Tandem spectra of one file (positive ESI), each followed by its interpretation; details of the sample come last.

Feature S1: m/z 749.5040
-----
71.086		47 C5H11+
85.101		54 C6H13+
87.044		66 C4H7O2+
89.060		321 C4H9O2+
121.065		51 C8H9O+
131.071		33 C6H11O3+
133.086		220 C6H13O3+
147.081		34 C10H11O+
175.097		37 C8H15O4+
177.112		108 C8H17O4+
221.139		50 C10H21O5+
247.206		154 C17H27O+
248.210		25
265.165		44 C12H25O6+
291.232		115 C19H31O2+
309.191		37 C14H29O7+
335.258		47 C21H35O3+
749.505		1000 C39H73O13+ (precursor)
-----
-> [M+H]+ of C39H72O13; a weak lead is CCCCCCCCCc1ccc(OCCOCCOCCOCCOCCOCCOCCOCCOCCOCCOCCOCCO)cc1 or something close to it. It comes off at 12.0 min.
Ranked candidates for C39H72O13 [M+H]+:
0.38 CCCCCCCCCc1ccc(OCCOCCOCCOCCOCCOCCOCCOCCOCCOCCOCCOCCO)cc1
0.05 CCCCCCC(C)(C)c1ccc(OCCOCCOCCOCCOCCOCCOCCOCCOCCOCCOCCOCCO)cc1
0.03 CCC(C)CCC(CC)c1ccc(OCCOCCOCCOCCOCCOCCOCCOCCOCCOCCOCCOCCO)cc1
0.54 something else

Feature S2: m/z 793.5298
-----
71.085		40 C5H11+
85.101		48 C6H13+
87.044		63 C4H7O2+
89.060		289 C4H9O2+
121.065		39 C8H9O+
131.070		26 C6H11O3+
133.086		185 C6H13O3+
147.081		29 C10H11O+
175.097		26 C8H15O4+
177.112		68 C8H17O4+
221.139		33 C10H21O5+
247.206		138 C17H27O+
265.165		32 C12H25O6+
291.232		98 C19H31O2+
309.191		32 C14H29O7+
335.258		29 C21H35O3+
353.217		20 C16H33O8+
793.531		1000 C41H77O14+ (precursor)
-----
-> [M+H]+ of C41H76O14; a weak lead is CCCCCCCCCc1ccc(OCCOCCOCCOCCOCCOCCOCCOCCOCCOCCOCCOCCOCCO)cc1 or something close to it. Class: Phenol ethers. It comes off at 12.0 min.
Ranked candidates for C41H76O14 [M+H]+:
0.31 CCCCCCCCCc1ccc(OCCOCCOCCOCCOCCOCCOCCOCCOCCOCCOCCOCCOCCO)cc1
0.05 CCC(C)CCC(CC)c1ccc(OCCOCCOCCOCCOCCOCCOCCOCCOCCOCCOCCOCCOCCO)cc1
0.03 CCCCCCC(C)(C)c1ccc(OCCOCCOCCOCCOCCOCCOCCOCCOCCOCCOCCOCCOCCO)cc1
0.61 something else

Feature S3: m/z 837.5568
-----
71.086		34 C5H11+
85.101		40 C6H13+
87.044		65 C4H7O2+
89.060		285 C4H9O2+
121.065		28 C8H9O+
131.071		23 C6H11O3+
133.086		186 C6H13O3+
147.081		27 C10H11O+
165.092		17 C10H13O2+
175.097		19 C8H15O4+
177.112		50 C8H17O4+
221.139		18 C10H21O5+
247.206		113 C17H27O+
248.209		17
265.165		18 C12H25O6+
291.232		68 C19H31O2+
309.191		18 C14H29O7+
837.558		1000 C43H81O15+ (precursor)
-----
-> [M+H]+ of C43H80O15; a weak lead is CCCCCCCCCc1ccc(OCCOCCOCCOCCOCCOCCOCCOCCOCCOCCOCCOCCOCCOCCO)cc1 or something close to it. Class: Phenol ethers. It comes off at 12.1 min.
Ranked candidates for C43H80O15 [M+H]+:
0.42 CCCCCCCCCc1ccc(OCCOCCOCCOCCOCCOCCOCCOCCOCCOCCOCCOCCOCCOCCO)cc1
0.03 CCC(C)CCC(CC)c1ccc(OCCOCCOCCOCCOCCOCCOCCOCCOCCOCCOCCOCCOCCOCCO)cc1
0.55 something else

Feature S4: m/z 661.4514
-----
71.086		112 C5H11+
85.101		112 C6H13+
87.044		88 C4H7O2+
89.060		555 C4H9O2+
121.065		156 C8H9O+
133.086		396 C6H13O3+
147.081		85 C10H11O+
175.097		59 C8H15O4+
177.112		240 C8H17O4+
221.139		119 C10H21O5+
247.206		312 C17H27O+
265.165		100 C12H25O6+
291.232		344 C19H31O2+
292.236		65
309.191		80 C14H29O7+
335.258		175 C21H35O3+
535.312		107 C26H47O11+
661.453		1000 C35H65O11+ (precursor)
-----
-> [M+H]+ of C35H64O11; a weak lead is CCCCCCCCCc1ccc(OCCOCCOCCOCCOCCOCCOCCOCCOCCOCCO)cc1 or something close to it. It comes off at 12.1 min.
Ranked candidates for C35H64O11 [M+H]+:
0.24 CCCCCCCCCc1ccc(OCCOCCOCCOCCOCCOCCOCCOCCOCCOCCO)cc1
0.06 CCCCCCCCCc1ccccc1OCCOCCOCCOCCOCCOCCOCCOCCOCCOCCO
0.04 CCCCCCC(C)(C)c1ccc(OCCOCCOCCOCCOCCOCCOCCOCCOCCOCCO)cc1
0.66 something else

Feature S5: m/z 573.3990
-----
71.086		196 C5H11+
85.101		200 C6H13+
87.044		112 C4H7O2+
89.060		944
121.065		377 C8H9O+
133.086		1000
147.081		122 C10H11O+
165.091		189 C10H13O2+
177.112		656
209.117		128 C12H17O3+
221.139		213
247.206		427 C17H27O+
265.165		95 C12H25O6+
291.232		988 C19H31O2+
292.236		172
335.258		296 C21H35O3+
447.259		487 C22H39O9+
573.400		987 C31H57O9+ (precursor)
-----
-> [M+H]+ of C31H56O9; a weak lead is CCCCCCC(C)(C)c1ccc(OCCOCCOCCOCCOCCOCCOCCOCCO)cc1 or something close to it. It comes off at 12.1 min.
Ranked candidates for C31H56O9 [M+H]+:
0.18 CCCCCCC(C)(C)c1ccc(OCCOCCOCCOCCOCCOCCOCCOCCO)cc1
0.15 CCCCCCCCCc1ccc(OCCOCCOCCOCCOCCOCCOCCOCCO)cc1
0.67 something else

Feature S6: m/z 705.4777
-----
71.086		69 C5H11+
85.101		75 C6H13+
87.044		76 C4H7O2+
89.060		414 C4H9O2+
121.065		95 C8H9O+
131.071		42 C6H11O3+
133.086		285 C6H13O3+
147.081		51 C10H11O+
175.097		49 C8H15O4+
177.112		162 C8H17O4+
221.138		85 C10H21O5+
247.206		204 C17H27O+
265.165		72 C12H25O6+
291.232		213 C19H31O2+
309.191		62 C14H29O7+
335.258		100 C21H35O3+
579.338		48 C28H51O12+
705.478		1000 C37H69O12+ (precursor)
-----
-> Ion formula probably C37H69O12+. It comes off at 12.1 min.
Ranked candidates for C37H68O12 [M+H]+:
0.34 CCCCCCCCCc1ccc(OCCOCCOCCOCCOCCOCCOCCOCCOCCOCCOCCO)cc1
0.10 CCCCCCC(C)(C)c1ccc(OCCOCCOCCOCCOCCOCCOCCOCCOCCOCCOCCO)cc1
0.56 something else

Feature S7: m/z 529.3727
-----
71.086		223 C5H11+
85.101		216 C6H13+
89.060		1000
91.054		120 C7H7+
121.065		508 C8H9O+
133.086		982
147.081		130 C10H11O+
165.091		305 C10H13O2+
177.112		529
209.117		221 C12H17O3+
221.139		131
247.206		431 C17H27O+
291.232		920 C19H31O2+
292.235		163
335.258		224 C21H35O3+
403.233		679 C20H35O8+
404.236		131
529.374		524 C29H53O8+ (precursor)
-----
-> [M+H]+ of C29H52O8; a weak lead is CCCCCCC(C)(C)c1ccc(OCCOCCOCCOCCOCCOCCOCCO)cc1 or something close to it. It comes off at 12.1 min.
Ranked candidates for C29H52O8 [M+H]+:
0.09 CCCCCCC(C)(C)c1ccc(OCCOCCOCCOCCOCCOCCOCCO)cc1
0.08 CCCCCCCCCc1ccc(OCCOCCOCCOCCOCCOCCOCCO)cc1
0.83 something else

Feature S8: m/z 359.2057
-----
77.039		121 C6H5+
89.060		234 C4H9O2+
91.054		115 C7H7+
93.070		100 C7H9+
94.073		49
103.055		195 C8H7+
119.087		76
121.065		1000 C8H9O+
133.086		160 C6H13O3+
147.081		81 C10H11O+
165.091		267 C10H13O2+
177.113		41 C8H17O4+
-----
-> [M+H]+ of C18H30O7; best candidate, uncertain: OCCOCCOCCOCCOCCOCCOc1ccccc1. Class: Phenol ethers. It comes off at 12.2 min.
Ranked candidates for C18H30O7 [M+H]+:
0.64 OCCOCCOCCOCCOCCOCCOc1ccccc1
0.36 something else

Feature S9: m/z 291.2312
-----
67.054		112 C5H7+
71.085		339 C5H11+
79.055		227 C6H7+
85.102		214 C6H13+
91.054		482 C7H7+
103.054		288 C8H7+
105.071		181
107.050		324 C7H7O+
117.071		335 C9H9+
121.030		120
121.066		188 C8H9O+
147.082		117
149.024		1000
163.112		326 C11H15O+
177.126		130
207.016		112
247.206		362 C17H27O+ loss of C2H4O
291.233		296 C19H31O2+ (precursor)
-----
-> Ion formula probably C19H31O2+. It comes off at 12.2 min.

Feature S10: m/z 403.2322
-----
71.085		72 C5H11+
77.038		187 C6H5+
89.060		559 C4H9O2+
91.055		219 C7H7+
93.070		194 C7H9+
103.054		156 C8H7+
110.030		81
121.065		1000 C8H9O+
122.068		73
124.039		62
130.086		77
133.087		517 C6H13O3+
147.085		70
148.973		60
165.092		165
189.094		70
195.129		72
199.124		74
-----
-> Ion formula probably C20H35O8+. Possibly formed in the source. It comes off at 12.2 min.

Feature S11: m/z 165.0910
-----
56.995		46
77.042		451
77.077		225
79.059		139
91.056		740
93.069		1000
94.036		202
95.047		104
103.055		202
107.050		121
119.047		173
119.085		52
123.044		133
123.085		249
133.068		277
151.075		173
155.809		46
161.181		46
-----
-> Composition C10H13O2+; not identified further. Possibly formed in the source. Some main peaks are unassigned, so the spectrum may be mixed. It comes off at 12.2 min.

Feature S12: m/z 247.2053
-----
69.070		186 C5H9+
77.039		246 C6H5+
89.039		153 C7H5+
90.047		145 C7H6+•
91.054		1000 C7H7+
95.050		137 C6H7O+
103.054		661 C8H7+
105.071		123
107.049		366 C7H7O+
107.084		126
115.054		281 C9H7+
117.071		317 C9H9+
121.067		271
122.036		175
134.074		153
145.103		134
149.133		137 C11H17+ loss of C6H10O
150.068		208
-----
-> Ion formula probably C17H27O+. It comes off at 12.2 min.

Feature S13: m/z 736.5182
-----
71.086		20 C5H11+
85.101		38 C6H13+
87.044		21 C4H7O2+
89.060		172 C4H9O2+
121.065		33 C8H9O+
133.086		94 C6H13O3+
147.081		20 C10H11O+
149.096		9 C10H13O+
163.112		8 C11H15O+
165.091		17 C10H13O2+
177.112		18 C8H17O4+
261.221		86 C18H29O+
262.225		14
305.248		32 C20H33O2+
719.494		83 C38H71O12+ loss of NH3
720.497		24
736.520		1000 C38H74NO12+ (precursor)
-----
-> C38H74NO12+; most likely C38H70O12 as [M+NH4]+. No structure assigned. Class: Phenol ethers. It comes off at 12.6 min.
Ranked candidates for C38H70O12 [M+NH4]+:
0.12 CCCCCCCCCCc1ccc(OCCOCCOCCOCCOCCOCCOCCOCCOCCOCCOCCO)cc1 (in silico)
0.88 something else

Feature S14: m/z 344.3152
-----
70.065		123 C4H8N+
88.076		498 C4H10NO+
106.087		1000 C4H12NO2+
283.263		120 C18H35O2+ loss of C2H7NO
344.316		77 C20H42NO3+ (precursor)
-----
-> Likely N,N-bis(2-hydroxyethyl)hexadecanamide, CCCCCCCCCCCCCCCC(=O)N(CCO)CCO or a close isomer (C20H41NO3, [M+H]+). Class: Fatty Acyls. It comes off at 12.6 min.
Ranked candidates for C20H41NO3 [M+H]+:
0.77 N,N-bis(2-hydroxyethyl)hexadecanamide, CCCCCCCCCCCCCCCC(=O)N(CCO)CCO
0.23 something else

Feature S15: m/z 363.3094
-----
71.085		94 C5H11+
85.101		124 C6H13+
89.060		1000
99.116		50 C7H15+
133.086		340
151.097		80 C6H15O4+
177.113		61
195.123		156 C8H19O5+
-----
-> [M+H]+ of C20H42O5; a weak lead is 3,6,9,12-Tetraoxatetracosan-1-ol, CCCCCCCCCCCCOCCOCCOCCOCCO or something close to it. Class: Organooxygen compounds. It comes off at 12.7 min.
Ranked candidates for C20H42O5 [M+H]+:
0.62 3,6,9,12-Tetraoxatetracosan-1-ol, CCCCCCCCCCCCOCCOCCOCCOCCO
0.04 2-[2-[2-[2-(3-methylundecoxy)ethoxy]ethoxy]ethoxy]ethanol, CCCCCCCCC(C)CCOCCOCCOCCOCCO
0.34 something else

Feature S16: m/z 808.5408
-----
71.086		19 C5H11+
85.101		27 C6H13+
87.044		422 C4H7O2+
89.060		37 C4H9O2+
121.065		18 C8H9O+
131.071		17 C6H11O3+
133.086		24 C6H13O3+
247.206		80 C17H27O+
291.232		47 C19H31O2+
808.542		1000 C41H78NO14+ (precursor)
-----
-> Likely CCCCCCCCCc1ccc(OCCOCCOCCOCCOCCOCCOCCOCCOCCOCCOCCOCCOC(C)=O)cc1 (C41H74O14, [M+NH4]+). Class: Phenol ethers. It comes off at 12.8 min.
Ranked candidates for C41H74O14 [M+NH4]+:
0.74 CCCCCCCCCc1ccc(OCCOCCOCCOCCOCCOCCOCCOCCOCCOCCOCCOCCOC(C)=O)cc1
0.26 something else

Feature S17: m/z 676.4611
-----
71.086		31 C5H11+
85.101		35 C6H13+
87.044		484 C4H7O2+
89.060		73 C4H9O2+
121.065		44 C8H9O+
133.086		35 C6H13O3+
147.081		26 C10H11O+
247.206		86 C17H27O+
291.232		24 C19H31O2+
661.452		25
676.463		1000 C35H66NO11+ (precursor)
-----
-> [M+NH4]+ of C35H62O11; best candidate, uncertain: CCCCCCCCCc1ccc(OCCOCCOCCOCCOCCOCCOCCOCCOCCOC(C)=O)cc1. Class: Phenol ethers. It comes off at 12.9 min.
Ranked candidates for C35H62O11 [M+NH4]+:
0.63 CCCCCCCCCc1ccc(OCCOCCOCCOCCOCCOCCOCCOCCOCCOC(C)=O)cc1
0.37 something else

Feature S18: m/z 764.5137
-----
71.086		25 C5H11+
85.101		26 C6H13+
87.044		449 C4H7O2+
89.060		34 C4H9O2+
121.065		22 C8H9O+
133.086		18 C6H13O3+
147.081		18 C10H11O+
247.206		88 C17H27O+
291.232		40 C19H31O2+
764.515		1000 C39H74NO13+ (precursor)
-----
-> [M+NH4]+ of C39H70O13; best candidate, uncertain: CCCCCCCCCc1ccc(OCCOCCOCCOCCOCCOCCOCCOCCOCCOCCOCCOC(C)=O)cc1. Class: Phenol ethers. It comes off at 12.9 min.
Ranked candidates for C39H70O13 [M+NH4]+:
0.66 CCCCCCCCCc1ccc(OCCOCCOCCOCCOCCOCCOCCOCCOCCOCCOCCOC(C)=O)cc1
0.34 something else

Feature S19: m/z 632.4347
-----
71.086		22 C5H11+
85.101		28 C6H13+
87.044		427 C4H7O2+
89.060		56 C4H9O2+
121.065		39 C8H9O+
133.086		22 C6H13O3+
247.206		54 C17H27O+
291.232		21 C19H31O2+
617.426		42
632.437		1000 C33H62NO10+ (precursor)
-----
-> [M+NH4]+ of C33H58O10; best candidate, uncertain: CCCCCCCCCc1ccc(OCCOCCOCCOCCOCCOCCOCCOCCOC(C)=O)cc1. Class: Phenol ethers. It comes off at 12.9 min.
Ranked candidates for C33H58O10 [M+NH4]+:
0.62 CCCCCCCCCc1ccc(OCCOCCOCCOCCOCCOCCOCCOCCOC(C)=O)cc1
0.05 CCCCCCCCCc1ccc(OCCOCCOCCOCCOCCOCCOCCOCCOCC=O)cc1
0.33 something else

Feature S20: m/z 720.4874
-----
71.086		26 C5H11+
85.101		30 C6H13+
87.044		458 C4H7O2+
89.060		30 C4H9O2+
121.065		30 C8H9O+
147.081		19 C10H11O+
247.206		87 C17H27O+
291.232		32 C19H31O2+
720.489		1000 C37H70NO12+ (precursor)
-----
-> Likely CCCCCCCCCc1ccc(OCCOCCOCCOCCOCCOCCOCCOCCOCCOCCOC(C)=O)cc1 (C37H66O12, [M+NH4]+). It comes off at 12.9 min.
Ranked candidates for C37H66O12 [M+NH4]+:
0.74 CCCCCCCCCc1ccc(OCCOCCOCCOCCOCCOCCOCCOCCOCCOCCOC(C)=O)cc1
0.26 something else

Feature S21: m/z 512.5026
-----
70.065		25 C4H8N+
71.086		14 C5H11+
85.101		17 C6H13+
88.076		83 C4H10NO+
89.060		15
102.092		61 C5H12NO+
121.065		12 C8H9O+
133.086		13
256.264		180 C16H34NO+
257.267		24
274.274		23 C16H36NO2+
283.263		234 C18H35O2+
284.267		37
359.207		14
499.363		16
512.503		1000 C32H66NO3+ (precursor)
-----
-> Composition C32H66NO3+; not identified further. A better scan would help confirm this. It comes off at 13.0 min.

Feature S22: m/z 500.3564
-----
87.044		1000 C4H7O2+
89.060		66
121.065		99 C8H9O+
133.086		44
271.154		49 C14H23O5+
291.232		41 C19H31O2+
359.206		70 C18H31O7+
485.347		109
500.358		259 C27H50NO7+ (precursor)
-----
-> Ion formula probably C27H50NO7+. It comes off at 13.1 min.
Ranked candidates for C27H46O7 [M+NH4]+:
0.23 CCCCCCCCCc1ccc(OCCOCCOCCOCCOCCOC(C)=O)cc1
0.77 something else

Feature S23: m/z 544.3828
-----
87.044		1000 C4H7O2+
121.065		62 C8H9O+
247.206		47 C17H27O+
291.232		49 C19H31O2+
544.384		721 C29H54NO8+ (precursor)
-----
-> [M+NH4]+ of C29H50O8; best candidate, uncertain: CCCCCCCCCc1ccc(OCCOCCOCCOCCOCCOCCOC(C)=O)cc1. Class: Phenol ethers. It comes off at 13.1 min.
Ranked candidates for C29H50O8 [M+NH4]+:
0.68 CCCCCCCCCc1ccc(OCCOCCOCCOCCOCCOCCOC(C)=O)cc1
0.03 CCCCCCCCCc1ccc(OCCOCCOCCOCCOCCOCCOCC=O)cc1
0.29 something else

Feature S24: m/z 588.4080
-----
85.101		30 C6H13+
87.044		736 C4H7O2+
121.065		53 C8H9O+
247.206		57 C17H27O+
291.232		30 C19H31O2+
588.410		1000 C31H58NO9+ (precursor)
-----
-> [M+NH4]+ of C31H54O9; best candidate, uncertain: CCCCCCCCCc1ccc(OCCOCCOCCOCCOCCOCCOCCOC(C)=O)cc1. Class: Phenol ethers. It comes off at 13.1 min.
Ranked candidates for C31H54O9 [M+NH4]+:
0.62 CCCCCCCCCc1ccc(OCCOCCOCCOCCOCCOCCOCCOC(C)=O)cc1
0.04 CCCCCCCCCc1ccc(OCCOCCOCCOCCOCCOCCOCCOCC=O)cc1
0.04 CCCCCCCCCc1ccc(OCCOCCOCCOCCOCCOCCOCCCC(=O)O)cc1
0.30 something else

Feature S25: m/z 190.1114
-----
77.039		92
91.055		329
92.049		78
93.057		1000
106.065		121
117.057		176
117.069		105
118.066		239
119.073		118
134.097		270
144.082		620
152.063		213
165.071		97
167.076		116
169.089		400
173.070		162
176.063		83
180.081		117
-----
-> By mass alone: 144.082 C10H10N+, 134.097 C9H12N+, 118.066 C8H8N+, 117.069 C9H9+. Formula: undetermined. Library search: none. It comes off at 13.2 min.

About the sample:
Organism or sample type: Penicillium chrysogenum
Instrument: impact II
Study design: A set of extracts from Amazonian fungal strains (endophytes, soil and sediment fungi) analyzed by LC-MS on an Impact II instrument. Runs are different species, with no treatment groups.
Preparation in this study: Fungal extracts analyzed on a Bruker Impact II QTOF mass spectrometer.
Material: fungal extract
Data set: Set of Amazonian fungal strains part 3
